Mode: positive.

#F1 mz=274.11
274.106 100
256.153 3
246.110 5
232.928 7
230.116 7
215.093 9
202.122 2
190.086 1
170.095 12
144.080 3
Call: Small ions: 170.095 C12H12N+, 144.080 C10H10N+. No formula scored well. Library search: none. RT 91 s.

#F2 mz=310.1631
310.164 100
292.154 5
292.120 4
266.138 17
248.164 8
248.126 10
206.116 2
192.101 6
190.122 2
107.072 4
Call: No formula scored well. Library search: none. RT 108 s.

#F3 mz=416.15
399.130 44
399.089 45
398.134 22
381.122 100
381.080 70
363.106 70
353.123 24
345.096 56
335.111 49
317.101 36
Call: No formula scored well. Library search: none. RT 117 s.

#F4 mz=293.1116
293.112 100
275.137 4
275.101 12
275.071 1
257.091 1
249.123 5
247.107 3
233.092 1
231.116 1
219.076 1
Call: No formula scored well. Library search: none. RT 85 s.

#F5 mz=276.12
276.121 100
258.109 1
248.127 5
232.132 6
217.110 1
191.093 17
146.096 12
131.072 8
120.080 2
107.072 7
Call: Small ions: 146.096 C10H12N+, 120.080 C8H10N+. No formula scored well. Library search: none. RT 114 s.

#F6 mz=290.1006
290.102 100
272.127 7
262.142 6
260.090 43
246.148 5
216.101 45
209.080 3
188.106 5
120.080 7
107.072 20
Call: Small ions: 120.080 C8H10N+. No formula scored well. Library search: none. RT 103 s.

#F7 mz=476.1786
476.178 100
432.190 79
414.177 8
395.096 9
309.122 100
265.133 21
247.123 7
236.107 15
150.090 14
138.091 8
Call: Small ions: 150.090 C9H12NO+, 138.091 C8H12NO+. No formula scored well. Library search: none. RT 92 s.

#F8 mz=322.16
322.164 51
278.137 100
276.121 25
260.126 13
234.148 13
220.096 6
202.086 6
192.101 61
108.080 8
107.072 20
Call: Small ions: 108.080 C7H10N+. No formula scored well. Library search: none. RT 115 s.

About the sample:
Source given for the study: environmental samples
Mass spectrometer: Q Exactive
Extract: solid phase extraction (PPL), methanol
Material: soil dissolved organic matter
Setting: Amazon rain-forest soil
Method: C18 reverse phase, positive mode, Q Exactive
Dataset: Soil DOM
